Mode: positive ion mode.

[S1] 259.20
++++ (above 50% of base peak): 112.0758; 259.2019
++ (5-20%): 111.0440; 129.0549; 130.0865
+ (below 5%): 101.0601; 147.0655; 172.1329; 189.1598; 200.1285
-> Fragments with one fitting formula: 130.0865 C6H12NO2+, 129.0549 C6H9O3+, 112.0758 C6H10NO+. Retention time: 1.5 min.

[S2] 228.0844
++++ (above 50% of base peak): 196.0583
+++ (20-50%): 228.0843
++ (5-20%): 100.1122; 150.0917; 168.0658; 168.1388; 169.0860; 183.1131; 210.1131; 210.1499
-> Fragments with one fitting formula: 100.1122 C6H14N+. Retention time: 1.5 min.

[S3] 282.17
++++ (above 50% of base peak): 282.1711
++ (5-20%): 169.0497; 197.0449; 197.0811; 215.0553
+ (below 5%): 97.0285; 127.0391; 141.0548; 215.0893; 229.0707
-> Fragments with one fitting formula: 169.0497 C8H9O4+, 141.0548 C7H9O3+, 127.0391 C6H7O3+, 97.0285 C5H5O2+. Retention time: 1.5 min.

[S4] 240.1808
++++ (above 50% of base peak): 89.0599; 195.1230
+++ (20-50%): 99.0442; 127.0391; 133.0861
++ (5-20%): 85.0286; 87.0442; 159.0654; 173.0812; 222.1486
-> No confident match or formula. Retention time: 1.5 min.

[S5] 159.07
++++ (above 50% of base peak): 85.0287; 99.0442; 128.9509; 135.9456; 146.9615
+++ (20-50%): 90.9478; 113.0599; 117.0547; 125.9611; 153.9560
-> Reads as inorganic or metal-containing ion. This scan alone may not settle the call. Estimated probability 0.78. Retention time: 1.5 min.

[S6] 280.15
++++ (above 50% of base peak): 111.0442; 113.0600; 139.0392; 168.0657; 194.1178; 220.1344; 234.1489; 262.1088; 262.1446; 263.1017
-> Fragments with one fitting formula: 113.0600 C6H9O2+. Retention time: 1.5 min.

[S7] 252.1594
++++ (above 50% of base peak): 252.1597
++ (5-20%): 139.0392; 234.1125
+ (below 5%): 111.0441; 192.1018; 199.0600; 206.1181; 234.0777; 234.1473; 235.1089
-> Fragments with one fitting formula: 139.0392 C7H7O3+, 111.0441 C6H7O2+. Retention time: 1.5 min.

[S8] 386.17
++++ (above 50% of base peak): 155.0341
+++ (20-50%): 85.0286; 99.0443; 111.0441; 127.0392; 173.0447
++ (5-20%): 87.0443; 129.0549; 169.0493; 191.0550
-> Fragments with one fitting formula: 173.0447 C7H9O5+, 155.0341 C7H7O4+, 129.0549 C6H9O3+, 127.0392 C6H7O3+, 111.0441 C6H7O2+, 99.0443 C5H7O2+, 87.0443 C4H7O2+, 85.0286 C4H5O2+. Retention time: 1.6 min.

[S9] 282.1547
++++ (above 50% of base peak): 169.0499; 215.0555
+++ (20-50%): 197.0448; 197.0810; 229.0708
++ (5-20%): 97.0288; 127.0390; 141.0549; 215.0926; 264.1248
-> Unassigned. Retention time: 1.6 min.

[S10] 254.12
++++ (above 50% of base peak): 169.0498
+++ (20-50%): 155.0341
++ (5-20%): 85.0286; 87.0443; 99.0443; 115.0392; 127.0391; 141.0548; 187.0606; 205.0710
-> Fragments with one fitting formula: 99.0443 C5H7O2+, 87.0443 C4H7O2+, 85.0286 C4H5O2+. Retention time: 1.6 min.

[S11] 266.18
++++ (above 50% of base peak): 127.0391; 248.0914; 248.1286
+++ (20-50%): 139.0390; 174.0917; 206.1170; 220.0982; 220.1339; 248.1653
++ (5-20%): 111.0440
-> Unassigned. Retention time: 1.6 min.

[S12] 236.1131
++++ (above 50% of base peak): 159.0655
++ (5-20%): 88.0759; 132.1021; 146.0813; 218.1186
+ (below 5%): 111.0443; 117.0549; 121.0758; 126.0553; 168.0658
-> Fragments with one fitting formula: 159.0655 C7H11O4+, 146.0813 C6H12NO3+, 132.1021 C6H14NO2+, 88.0759 C4H10NO+. Retention time: 1.6 min.

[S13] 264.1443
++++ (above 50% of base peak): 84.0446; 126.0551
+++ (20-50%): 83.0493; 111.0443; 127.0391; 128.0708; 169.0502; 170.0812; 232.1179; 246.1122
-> Fragments with one fitting formula: 128.0708 C6H10NO2+, 84.0446 C4H6NO+, 83.0493 C5H7O+. Retention time: 1.6 min.

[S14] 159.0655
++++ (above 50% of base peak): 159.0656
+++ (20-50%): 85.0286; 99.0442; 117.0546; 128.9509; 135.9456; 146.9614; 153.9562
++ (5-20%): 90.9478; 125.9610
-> Fragments with one fitting formula: 117.0546 C5H9O3+, 99.0442 C5H7O2+, 85.0286 C4H5O2+. Retention time: 1.6 min.

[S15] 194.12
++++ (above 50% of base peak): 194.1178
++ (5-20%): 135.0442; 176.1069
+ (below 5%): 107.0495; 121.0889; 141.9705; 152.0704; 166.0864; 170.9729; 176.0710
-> Unknown. Retention time: 1.6 min.

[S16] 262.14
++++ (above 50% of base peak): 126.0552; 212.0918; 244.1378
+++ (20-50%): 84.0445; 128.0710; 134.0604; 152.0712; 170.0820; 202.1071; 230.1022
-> Fragments with one fitting formula: 170.0820 C8H12NO3+, 152.0712 C8H10NO2+, 128.0710 C6H10NO2+, 126.0552 C6H8NO2+, 84.0445 C4H6NO+. Retention time: 1.6 min.

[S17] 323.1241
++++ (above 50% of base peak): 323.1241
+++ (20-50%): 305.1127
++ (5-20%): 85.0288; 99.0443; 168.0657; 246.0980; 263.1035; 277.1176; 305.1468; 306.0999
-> Fragments with one fitting formula: 168.0657 C8H10NO3+, 99.0443 C5H7O2+, 85.0288 C4H5O2+. Retention time: 1.7 min.

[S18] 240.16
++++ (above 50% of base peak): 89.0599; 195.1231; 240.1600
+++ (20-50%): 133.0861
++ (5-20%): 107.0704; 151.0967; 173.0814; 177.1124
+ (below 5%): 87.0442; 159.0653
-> Fragments with one fitting formula: 133.0861 C6H13O3+, 107.0704 C4H11O3+, 89.0599 C4H9O2+. Retention time: 1.7 min.

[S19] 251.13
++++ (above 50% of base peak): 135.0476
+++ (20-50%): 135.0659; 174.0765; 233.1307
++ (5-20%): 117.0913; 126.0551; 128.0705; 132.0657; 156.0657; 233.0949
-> Fragments with one fitting formula: 135.0659 C5H11O4+, 117.0913 C6H13O2+. Retention time: 1.7 min.

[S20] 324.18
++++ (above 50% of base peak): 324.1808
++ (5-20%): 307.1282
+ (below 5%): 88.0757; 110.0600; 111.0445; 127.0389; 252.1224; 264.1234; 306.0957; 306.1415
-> Fragments with one fitting formula: 127.0389 C6H7O3+, 111.0445 C6H7O2+, 110.0600 C6H8NO+, 88.0757 C4H10NO+. Retention time: 1.7 min.

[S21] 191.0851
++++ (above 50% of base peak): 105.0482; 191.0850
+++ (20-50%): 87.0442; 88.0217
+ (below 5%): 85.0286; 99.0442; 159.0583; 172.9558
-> Fragments with one fitting formula: 87.0442 C4H7O2+. Retention time: 1.8 min.

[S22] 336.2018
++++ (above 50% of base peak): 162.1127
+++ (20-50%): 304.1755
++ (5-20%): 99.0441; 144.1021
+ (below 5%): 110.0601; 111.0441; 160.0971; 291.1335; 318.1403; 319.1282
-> Fragments with one fitting formula: 162.1127 C7H16NO3+, 144.1021 C7H14NO2+, 99.0441 C5H7O2+. Retention time: 1.8 min.

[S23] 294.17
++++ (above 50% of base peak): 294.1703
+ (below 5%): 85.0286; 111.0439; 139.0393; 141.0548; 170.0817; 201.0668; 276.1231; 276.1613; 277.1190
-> Fragments with one fitting formula: 170.0817 C8H12NO3+, 141.0548 C7H9O3+, 139.0393 C7H7O3+, 111.0439 C6H7O2+, 85.0286 C4H5O2+. Retention time: 1.8 min.

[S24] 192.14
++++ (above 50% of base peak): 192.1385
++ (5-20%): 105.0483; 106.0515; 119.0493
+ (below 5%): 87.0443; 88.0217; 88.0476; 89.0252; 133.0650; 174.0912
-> Unassigned. Retention time: 1.8 min.

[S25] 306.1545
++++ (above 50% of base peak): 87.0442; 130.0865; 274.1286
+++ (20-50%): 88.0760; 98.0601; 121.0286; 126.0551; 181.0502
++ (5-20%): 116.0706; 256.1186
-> Fragments with one fitting formula: 130.0865 C6H12NO2+, 126.0551 C6H8NO2+, 116.0706 C5H10NO2+, 98.0601 C5H8NO+, 88.0760 C4H10NO+, 87.0442 C4H7O2+. Retention time: 1.8 min.

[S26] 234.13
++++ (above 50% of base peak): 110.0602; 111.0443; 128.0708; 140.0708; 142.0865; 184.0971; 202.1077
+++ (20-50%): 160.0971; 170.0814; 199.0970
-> Not annotated. Retention time: 1.8 min.

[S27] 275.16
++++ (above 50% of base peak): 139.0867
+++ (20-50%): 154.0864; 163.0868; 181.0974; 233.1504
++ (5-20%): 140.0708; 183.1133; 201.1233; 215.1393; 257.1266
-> Fragments with one fitting formula: 154.0864 C8H12NO2+, 140.0708 C7H10NO2+, 139.0867 C7H11N2O+. Retention time: 1.9 min.

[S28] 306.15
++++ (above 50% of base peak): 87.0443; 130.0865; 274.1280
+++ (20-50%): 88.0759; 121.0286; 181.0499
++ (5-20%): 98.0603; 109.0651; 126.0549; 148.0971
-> Fragments with one fitting formula: 148.0971 C6H14NO3+, 130.0865 C6H12NO2+, 126.0549 C6H8NO2+, 109.0651 C7H9O+, 98.0603 C5H8NO+, 88.0759 C4H10NO+, 87.0443 C4H7O2+. Retention time: 1.9 min.

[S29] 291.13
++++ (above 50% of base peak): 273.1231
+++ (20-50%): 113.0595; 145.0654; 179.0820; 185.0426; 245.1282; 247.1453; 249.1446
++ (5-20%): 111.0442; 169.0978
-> Fragments with one fitting formula: 113.0595 C6H9O2+, 111.0442 C6H7O2+. Retention time: 1.9 min.

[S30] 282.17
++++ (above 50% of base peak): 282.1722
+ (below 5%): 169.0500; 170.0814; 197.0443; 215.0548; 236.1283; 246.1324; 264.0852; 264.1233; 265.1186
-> Fragments with one fitting formula: 170.0814 C8H12NO3+, 169.0500 C8H9O4+. Retention time: 1.9 min.

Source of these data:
Source given for the study: environmental samples
Acquired on: Q Exactive
Preparation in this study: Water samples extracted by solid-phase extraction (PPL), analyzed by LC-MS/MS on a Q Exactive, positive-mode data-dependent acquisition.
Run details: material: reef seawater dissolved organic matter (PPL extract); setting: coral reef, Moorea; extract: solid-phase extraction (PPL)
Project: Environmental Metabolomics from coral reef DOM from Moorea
